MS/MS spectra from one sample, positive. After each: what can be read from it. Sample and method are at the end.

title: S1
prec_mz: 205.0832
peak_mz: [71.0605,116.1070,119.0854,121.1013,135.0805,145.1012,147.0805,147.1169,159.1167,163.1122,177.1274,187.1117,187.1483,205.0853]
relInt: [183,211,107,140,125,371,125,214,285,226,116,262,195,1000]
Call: The ion is C10H14NaO3+. This ion alone may not settle the call. Elutes at 935 s.

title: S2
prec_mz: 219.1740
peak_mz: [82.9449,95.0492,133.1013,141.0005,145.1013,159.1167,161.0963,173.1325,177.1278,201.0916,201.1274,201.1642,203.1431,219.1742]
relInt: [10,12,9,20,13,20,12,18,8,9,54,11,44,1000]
assignment: [null,"C6H7O+ (loss of C9H16)","C10H13+ (loss of C5H10O)",null,"C11H13+ (loss of C4H10O)","C12H15+ (loss of C3H8O)","C11H13O+ (loss of C4H10)","C13H17+ (loss of C2H6O)","C12H17O+ (loss of C3H6)",null,null,"C15H21+ (loss of H2O)","C14H19O+ (loss of CH4)","C15H23O+ precursor"]
Call: The ion is C15H23O+. Likely class: Prenol lipids. Confidence 1.00. Elutes at 1002 s.

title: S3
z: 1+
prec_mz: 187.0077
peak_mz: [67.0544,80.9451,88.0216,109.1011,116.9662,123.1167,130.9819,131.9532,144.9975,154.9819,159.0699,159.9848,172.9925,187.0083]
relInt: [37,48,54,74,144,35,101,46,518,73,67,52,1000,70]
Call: Losses from the precursor: C2H2O to 144.9975. Elutes at 214 s.

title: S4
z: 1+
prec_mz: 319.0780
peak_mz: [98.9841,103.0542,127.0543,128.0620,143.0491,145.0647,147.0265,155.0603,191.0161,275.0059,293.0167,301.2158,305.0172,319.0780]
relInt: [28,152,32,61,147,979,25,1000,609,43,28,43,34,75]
assignment: [null,"C8H7+",null,null,"C10H7O+ (loss of C10H8OS)","C10H9O+ (loss of C10H6OS)",null,null,"C10H7O2S+ (loss of C10H8)",null,null,null,null,"C20H15O2S+ precursor"]
Call: C20H15O2S+; most likely C20H14O2S as [M+H]+. No structure assigned. Likely class: Naphthalenes. Confidence 0.96. Elutes at 1110 s.
Chance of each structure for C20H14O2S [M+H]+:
- 2-naphthalen-2-ylsulfonylnaphthalene, O=S(=O)(c1ccc2ccccc2c1)c1ccc2ccccc2c1 (0.24)
- 2-naphthalen-1-ylsulfonylnaphthalene, O=S(=O)(c1ccc2ccccc2c1)c1cccc2ccccc12 (0.12)
- 1-naphthalen-1-ylsulfonylnaphthalene, O=S(=O)(c1cccc2ccccc12)c1cccc2ccccc12 (0.07)
- none of these (0.57)

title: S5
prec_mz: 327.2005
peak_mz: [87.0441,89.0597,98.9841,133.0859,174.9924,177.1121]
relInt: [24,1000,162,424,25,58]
assignment: [null,"C4H9O2+ from *CCOCCO",null,"C6H13O3+ from *CCOCCOCCO",null,"C8H17O4+ from *CCOCCOCCOCCO"]
Call: Likely heptaethylene glycol, OCCOCCOCCOCCOCCOCCOCCO (C14H30O8, [M+H]+). Likely class: Organooxygen compounds. Confidence 0.82. Elutes at 668 s.
Chance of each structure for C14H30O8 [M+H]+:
- heptaethylene glycol, OCCOCCOCCOCCOCCOCCOCCO (0.82)
- none of these (0.18)

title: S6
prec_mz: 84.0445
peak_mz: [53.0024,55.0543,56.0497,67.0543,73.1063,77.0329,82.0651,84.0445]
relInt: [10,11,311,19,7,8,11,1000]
assignment: [null,null,"C3H6N+ (loss of CO)",null,null,null,null,"C4H6NO+ precursor"]
Call: C4H6NO+; most likely C4H5NO as [M+H]+. No structure assigned. Confidence 0.80. Elutes at 936 s.

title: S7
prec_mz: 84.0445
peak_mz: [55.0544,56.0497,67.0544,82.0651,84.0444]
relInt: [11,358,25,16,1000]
assignment: [null,"C3H6N+ (loss of CO)",null,null,"C4H6NO+ precursor"]
Call: C4H6NO+; most likely C4H5NO as [M+H]+. No structure assigned. Confidence 0.80. Elutes at 828 s.

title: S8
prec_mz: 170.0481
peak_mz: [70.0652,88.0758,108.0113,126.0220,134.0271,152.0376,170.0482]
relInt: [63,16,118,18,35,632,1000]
assignment: ["C4H8N+ (loss of H4O4S)",null,"C2H6NO2S+ (loss of C2H6O2)",null,"C4H8NO2S+ (loss of 2 H2O)","C4H10NO3S+ (loss of H2O)","C4H12NO4S+ precursor"]
Call: [M+H]+ of C4H11NO4S; best candidate, uncertain: 2-(2-hydroxyethylamino)ethanesulfonic acid, O=S(=O)(O)CCNCCO. Likely class: Organic sulfonic acids and derivatives. Confidence 0.58. Elutes at 998 s.
Chance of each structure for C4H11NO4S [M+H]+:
- 2-(2-hydroxyethylamino)ethanesulfonic acid, O=S(=O)(O)CCNCCO (0.58)
- none of these (0.42)

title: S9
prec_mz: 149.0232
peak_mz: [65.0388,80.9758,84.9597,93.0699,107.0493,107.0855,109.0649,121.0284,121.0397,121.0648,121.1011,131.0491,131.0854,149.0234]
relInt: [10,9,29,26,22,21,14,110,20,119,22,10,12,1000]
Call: The ion is C8H5O3+. A better scan would help confirm this. Elutes at 646 s.

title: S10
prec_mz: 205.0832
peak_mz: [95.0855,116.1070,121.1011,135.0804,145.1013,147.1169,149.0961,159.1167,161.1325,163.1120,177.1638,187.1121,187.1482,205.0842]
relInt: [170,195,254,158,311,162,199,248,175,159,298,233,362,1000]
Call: Tentative composition C10H14NaO3+. This ion alone may not settle the call. Elutes at 1032 s.

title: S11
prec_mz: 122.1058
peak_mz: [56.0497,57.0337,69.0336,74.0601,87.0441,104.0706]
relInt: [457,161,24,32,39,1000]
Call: No confident match or formula. Elutes at 690 s.

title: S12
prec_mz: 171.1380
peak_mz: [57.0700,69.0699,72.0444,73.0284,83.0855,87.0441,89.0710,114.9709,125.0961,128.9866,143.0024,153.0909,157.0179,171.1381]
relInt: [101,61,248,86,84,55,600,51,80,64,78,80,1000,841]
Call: C10H19O2+; most likely C10H18O2 as [M+H]+. No structure assigned. Elutes at 459 s.

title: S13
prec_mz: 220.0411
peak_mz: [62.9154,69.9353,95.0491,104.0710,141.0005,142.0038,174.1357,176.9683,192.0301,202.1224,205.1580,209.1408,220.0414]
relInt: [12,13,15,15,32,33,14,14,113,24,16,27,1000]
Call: Tentative composition C6H12FNNaO3S+. This ion alone may not settle the call. Elutes at 941 s.

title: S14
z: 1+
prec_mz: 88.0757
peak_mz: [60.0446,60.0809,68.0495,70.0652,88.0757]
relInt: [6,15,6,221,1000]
assignment: [null,"C3H10N+ (loss of CO)",null,"C4H8N+ (loss of H2O)","C4H10NO+ precursor"]
Call: The ion is C4H10NO+. Confidence 0.92. Elutes at 670 s.
Chance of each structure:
- Diethanolamine, OCCNCCO as [M+H-H2O]+ (0.28)
- 1,2-dimethylaziridin-2-ol, CN1CC1(C)O as [M+H]+ (0.05)
- 2-(1-Aziridinyl)ethanol, OCCN1CC1 as [M+H]+ (0.04)
- none of these (0.63)

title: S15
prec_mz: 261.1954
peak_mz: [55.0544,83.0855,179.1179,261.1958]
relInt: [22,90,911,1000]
assignment: [null,"C6H11+ (loss of C10H14N2O)","C10H15N2O+ (loss of C6H10)","C16H25N2O+ precursor"]
Call: Tentative composition C16H25N2O+. Confidence 0.66. Elutes at 1130 s.

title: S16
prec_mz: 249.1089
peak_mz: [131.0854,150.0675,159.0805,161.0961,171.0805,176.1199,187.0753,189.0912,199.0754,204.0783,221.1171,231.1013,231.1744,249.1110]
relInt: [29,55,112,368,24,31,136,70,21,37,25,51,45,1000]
assignment: ["C10H11+ (loss of C2H7NaO4)","C9H10O2+•","C11H11O+ (loss of CH7NaO3)","C11H13O+ (loss of CH5NaO3)","C12H11O+ (loss of H7NaO3)",null,null,"C12H13O2+ (loss of H5NaO2)",null,null,null,null,null,"C12H18NaO4+ precursor"]
Call: C12H18NaO4+; most likely C12H18O4 as [M+Na]+. No structure assigned. This ion alone may not settle the call. Confidence 0.78. Elutes at 744 s.

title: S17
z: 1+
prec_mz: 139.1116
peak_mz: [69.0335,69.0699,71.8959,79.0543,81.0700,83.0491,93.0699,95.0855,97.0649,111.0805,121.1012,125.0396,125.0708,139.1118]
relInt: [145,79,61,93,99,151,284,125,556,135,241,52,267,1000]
assignment: ["C4H5O+ (loss of C5H10)","C5H9+ (loss of C4H6O)",null,"C6H7+ (loss of C3H8O)","C6H9+ (loss of C3H6O)","C5H7O+ (loss of C4H8)","C7H9+ (loss of C2H6O)","C7H11+ (loss of C2H4O)","C6H9O+ (loss of C3H6)","C7H11O+ (loss of C2H4)","C9H13+ (loss of H2O)",null,null,"C9H15O+ precursor"]
Call: [M+H]+ of C9H14O; best candidate, uncertain: Isophorone, CC1=CC(=O)CC(C)(C)C1. Likely class: Organooxygen compounds. Confidence 0.52. Elutes at 767 s.
Chance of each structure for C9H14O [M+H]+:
- Isophorone, CC1=CC(=O)CC(C)(C)C1 (0.52)
- none of these (0.48)

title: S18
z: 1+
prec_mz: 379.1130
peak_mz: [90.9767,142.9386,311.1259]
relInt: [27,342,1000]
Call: Tentative composition C18H20FN2O4S+. This ion alone may not settle the call. Some main peaks are unassigned, so the spectrum may be mixed. Elutes at 1033 s.

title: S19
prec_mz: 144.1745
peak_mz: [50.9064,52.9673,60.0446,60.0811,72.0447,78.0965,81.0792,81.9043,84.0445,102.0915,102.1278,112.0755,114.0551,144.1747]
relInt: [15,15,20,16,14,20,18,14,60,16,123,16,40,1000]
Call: C9H22N+; most likely C9H21N as [M+H]+. No structure assigned. Elutes at 925 s.

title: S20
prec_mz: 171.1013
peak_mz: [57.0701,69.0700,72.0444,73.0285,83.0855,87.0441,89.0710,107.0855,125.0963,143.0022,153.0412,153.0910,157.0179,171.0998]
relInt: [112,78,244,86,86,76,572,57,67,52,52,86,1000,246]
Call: By mass alone: 107.0855 C8H11+, 87.0441 C4H7O2+, 83.0855 C6H11+, 73.0285 C3H5O2+, 69.0700 C5H9+, 57.0701 C4H9+. Elutes at 177 s.

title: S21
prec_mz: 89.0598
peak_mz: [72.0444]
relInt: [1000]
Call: Tentative composition C4H9O2+. May be an in-source fragment. Some main peaks are unassigned, so the spectrum may be mixed. Elutes at 637 s.

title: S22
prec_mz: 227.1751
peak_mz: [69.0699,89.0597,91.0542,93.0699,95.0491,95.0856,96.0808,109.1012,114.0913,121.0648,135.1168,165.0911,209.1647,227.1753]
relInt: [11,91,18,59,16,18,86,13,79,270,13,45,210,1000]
assignment: ["C5H9+ (loss of C7H14N2O2)",null,"C7H7+ (loss of C5H16N2O2)","C7H9+ (loss of C5H14N2O2)","C6H7O+ (loss of C6H16N2O)","C7H11+ (loss of C5H12N2O2)","C6H10N+ (loss of C6H13NO2)","C8H13+ (loss of C4H10N2O2)","C6H12NO+ (loss of C6H11NO)","C8H9O+ (loss of C4H14N2O)","C10H15+ (loss of C2H8N2O2)",null,"C12H21N2O+ (loss of H2O)","C12H23N2O2+ precursor"]
Call: Tentative composition C12H23N2O2+. A better scan would help confirm this. Confidence 0.90. Elutes at 540 s.

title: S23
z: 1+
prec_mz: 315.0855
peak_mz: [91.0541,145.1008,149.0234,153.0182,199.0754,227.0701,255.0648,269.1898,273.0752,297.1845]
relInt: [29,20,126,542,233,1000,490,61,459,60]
assignment: [null,null,"C8H5O3+ (loss of C9H10O3)","C7H5O4+ (loss of C10H10O2)","C13H11O2+ (loss of C4H4O4)","C14H11O3+ (loss of C3H4O3)","C15H11O4+ from *C1C(=O)c2c(O)cc(O)cc2OC1c1ccccc1",null,"C15H13O5+ (loss of C2H2O)",null]
Call: Likely CC(=O)OC1C(=O)c2c(O)cc(O)cc2OC1c1ccccc1 (C17H14O6, [M+H]+). Likely class: Flavonoids. Confidence 0.84. Elutes at 1042 s.
Chance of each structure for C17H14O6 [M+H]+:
- CC(=O)OC1C(=O)c2c(O)cc(O)cc2OC1c1ccccc1 (0.84)
- none of these (0.16)

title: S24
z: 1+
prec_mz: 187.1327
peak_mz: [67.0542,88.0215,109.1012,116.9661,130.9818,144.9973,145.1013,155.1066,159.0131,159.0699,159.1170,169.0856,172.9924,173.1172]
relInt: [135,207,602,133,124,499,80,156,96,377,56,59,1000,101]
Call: Tentative composition C10H19O3+. This spectrum alone may not be enough to confirm it. Elutes at 655 s.

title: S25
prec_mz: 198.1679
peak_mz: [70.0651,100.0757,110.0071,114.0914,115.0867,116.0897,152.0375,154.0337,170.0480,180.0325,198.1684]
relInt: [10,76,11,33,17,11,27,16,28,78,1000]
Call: No confident match or formula. Elutes at 556 s.

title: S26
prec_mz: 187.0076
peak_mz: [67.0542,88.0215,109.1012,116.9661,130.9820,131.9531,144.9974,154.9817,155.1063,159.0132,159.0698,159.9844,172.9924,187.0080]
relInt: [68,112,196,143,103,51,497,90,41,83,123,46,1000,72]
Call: Losses from the precursor: C2H2O to 144.9974. By mass alone: 67.0542 C5H7+. Elutes at 567 s.

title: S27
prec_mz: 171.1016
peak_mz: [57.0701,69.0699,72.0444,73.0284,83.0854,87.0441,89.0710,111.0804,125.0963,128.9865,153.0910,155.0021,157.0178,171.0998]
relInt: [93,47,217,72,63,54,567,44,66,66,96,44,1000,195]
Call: By mass alone: 87.0441 C4H7O2+, 83.0854 C6H11+, 73.0284 C3H5O2+, 57.0701 C4H9+. Elutes at 494 s.

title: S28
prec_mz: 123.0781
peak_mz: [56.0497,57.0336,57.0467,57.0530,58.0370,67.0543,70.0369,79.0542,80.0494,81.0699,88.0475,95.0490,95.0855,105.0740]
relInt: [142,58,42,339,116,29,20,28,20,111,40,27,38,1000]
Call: By mass alone: 81.0699 C6H9+, 57.0336 C3H5O+, 56.0497 C3H6N+. Elutes at 614 s.

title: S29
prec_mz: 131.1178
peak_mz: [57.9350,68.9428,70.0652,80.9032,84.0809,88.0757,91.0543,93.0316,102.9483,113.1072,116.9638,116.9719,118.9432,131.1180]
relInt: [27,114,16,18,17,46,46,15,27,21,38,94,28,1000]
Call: The ion is C6H15N2O+. Elutes at 1121 s.

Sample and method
MS platform: Q Exactive HF
Material: river surface water
Method: LC-HRMS Q Exactive HF, positive mode
Setting: river, Luxembourg monitoring
Extract: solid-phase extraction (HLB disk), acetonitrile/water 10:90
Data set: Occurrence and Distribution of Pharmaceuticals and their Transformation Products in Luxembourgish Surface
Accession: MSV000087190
